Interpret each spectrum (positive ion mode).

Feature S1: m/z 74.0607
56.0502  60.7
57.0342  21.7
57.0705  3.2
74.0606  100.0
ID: Best ion formula, uncertain: C3H8NO+. Retention 184 s.
Candidates for C3H7NO [M+H]+, with the chance of each: 15% 2-aminoprop-2-en-1-ol, C=C(N)CO; 11% N-Methylacetamide, CNC(C)=O; 9% Propanamide, CCC(N)=O; 8% 3-aminoprop-2-en-1-ol, NC=CCO; 7% Aminoacetone, CC(=O)CN; 50% not listed
Peak assignments: 56.0502: C3H6N+ (H2O lost); 57.0342: C3H5O+ (NH3 lost); 74.0606: C3H8NO+ (precursor)

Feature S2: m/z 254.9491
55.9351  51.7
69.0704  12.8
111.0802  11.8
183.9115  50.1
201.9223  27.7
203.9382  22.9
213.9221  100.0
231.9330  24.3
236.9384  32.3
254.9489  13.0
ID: Likely iron adduct ion: FeC7H6N3O2Cl+. Retention 184 s.

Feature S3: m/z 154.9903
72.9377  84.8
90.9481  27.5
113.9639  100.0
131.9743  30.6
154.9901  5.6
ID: Likely inorganic or metal-containing ion. Retention 184 s.

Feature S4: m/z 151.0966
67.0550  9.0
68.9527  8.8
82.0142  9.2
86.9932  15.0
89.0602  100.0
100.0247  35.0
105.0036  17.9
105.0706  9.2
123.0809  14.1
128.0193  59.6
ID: Likely Triethylene glycol, OCCOCCOCCO (C6H14O4, [M+H]+). Some main peaks are unassigned, so the spectrum may be mixed. Retention 186 s.

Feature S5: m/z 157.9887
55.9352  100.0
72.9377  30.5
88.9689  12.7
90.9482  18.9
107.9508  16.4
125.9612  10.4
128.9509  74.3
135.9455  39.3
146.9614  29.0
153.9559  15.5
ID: Likely inorganic or metal-containing ion. Retention 187 s.

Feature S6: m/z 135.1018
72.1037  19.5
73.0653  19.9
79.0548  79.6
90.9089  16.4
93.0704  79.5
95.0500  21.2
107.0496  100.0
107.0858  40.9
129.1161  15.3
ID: Best ion formula, uncertain: C6H15O3+. Retention 187 s.

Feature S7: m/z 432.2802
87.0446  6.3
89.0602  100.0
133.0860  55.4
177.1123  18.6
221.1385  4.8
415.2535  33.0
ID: Likely Nonaethylene glycol, OCCOCCOCCOCCOCCOCCOCCOCCOCCO (C18H38O10, [M+NH4]+). Class: Organooxygen compounds. Retention 189 s.
Candidates for C18H38O10 [M+NH4]+, with the chance of each: 88% Nonaethylene glycol, OCCOCCOCCOCCOCCOCCOCCOCCOCCO; 12% not listed
Peak assignments: 87.0446: C4H7O2+; 89.0602: C4H9O2+; 133.0860: C6H13O3+; 177.1123: C8H17O4+; 221.1385: C10H21O5+; 415.2535: C18H39O10+ (NH3 lost)

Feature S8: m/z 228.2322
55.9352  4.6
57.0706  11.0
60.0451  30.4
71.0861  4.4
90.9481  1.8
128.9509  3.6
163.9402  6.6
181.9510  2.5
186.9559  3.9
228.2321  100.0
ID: Likely formula C14H29NO ([M+H]+, ion C14H30NO+). A better scan would help confirm this. Retention 189 s.
Candidates for C14H29NO [M+H]+, with the chance of each: 43% N-dodecylacetamide, CCCCCCCCCCCCNC(C)=O; 57% not listed
Peak assignments: 57.0706: C4H9+; 60.0451: C2H6NO+; 71.0861: C5H11+; 228.2321: C14H30NO+ (precursor)

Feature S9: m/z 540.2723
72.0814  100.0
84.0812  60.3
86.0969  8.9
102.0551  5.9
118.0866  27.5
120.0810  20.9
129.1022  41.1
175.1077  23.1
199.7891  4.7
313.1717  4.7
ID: Low-mass fragments fit 120.0810 C8H10N+, 118.0866 C5H12NO2+, 102.0551 C4H8NO2+, 86.0969 C5H12N+, 84.0812 C5H10N+, 72.0814 C4H10N+. Possible markers: 120.0810 (phenylalanine immonium), 84.0812 (lysine or pipecolate immonium). No formula scored well. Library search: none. Retention 190 s.

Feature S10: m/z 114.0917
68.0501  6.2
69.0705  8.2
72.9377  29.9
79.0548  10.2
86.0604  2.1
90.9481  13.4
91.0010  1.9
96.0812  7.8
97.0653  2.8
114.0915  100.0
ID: Likely formula C6H11NO ([M+H]+, ion C6H12NO+). Retention 190 s.

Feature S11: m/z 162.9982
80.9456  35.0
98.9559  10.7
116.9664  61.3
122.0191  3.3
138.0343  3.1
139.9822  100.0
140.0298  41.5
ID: Likely inorganic or metal-containing ion. Retention 192 s.

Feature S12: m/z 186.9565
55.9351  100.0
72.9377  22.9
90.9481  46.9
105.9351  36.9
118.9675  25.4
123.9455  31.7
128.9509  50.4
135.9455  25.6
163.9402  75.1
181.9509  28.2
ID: Likely inorganic or metal-containing ion. Retention 193 s.

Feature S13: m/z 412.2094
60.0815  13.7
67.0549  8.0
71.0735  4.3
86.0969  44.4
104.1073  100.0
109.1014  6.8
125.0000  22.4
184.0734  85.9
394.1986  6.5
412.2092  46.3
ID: A weak lead: LPC 9:1;O, C17H34NO8P, [M+H]+. Retention 196 s.
Peak assignments: 60.0815: C3H10N+; 67.0549: C5H7+; 86.0969: C5H12N+; 104.1073: C5H14NO+; 109.1014: C8H13+; 125.0000: C2H6O4P+; 184.0734: C5H15NO4P+; 394.1986: C17H33NO7P+ (H2O lost); 412.2092: C17H35NO8P+ (precursor)

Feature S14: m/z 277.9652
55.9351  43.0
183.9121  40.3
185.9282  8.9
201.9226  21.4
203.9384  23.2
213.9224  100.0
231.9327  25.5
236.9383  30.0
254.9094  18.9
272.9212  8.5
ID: Likely inorganic or metal-containing ion. Retention 197 s.

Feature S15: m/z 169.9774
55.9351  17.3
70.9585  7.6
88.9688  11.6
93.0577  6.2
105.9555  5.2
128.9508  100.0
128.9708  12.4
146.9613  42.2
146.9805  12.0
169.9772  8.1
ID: Likely inorganic or metal-containing ion. Retention 199 s.

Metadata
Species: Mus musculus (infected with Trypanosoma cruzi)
MS platform: Q Exactive
Method: polar C18, positive mode, Q Exactive
Latitude and longitude as deposited: 35.19 N, 97.44 W
Health: acute Chagas disease
Material: blood plasma
Extract: methanol (100%)
Treatment: vehicle
Dataset: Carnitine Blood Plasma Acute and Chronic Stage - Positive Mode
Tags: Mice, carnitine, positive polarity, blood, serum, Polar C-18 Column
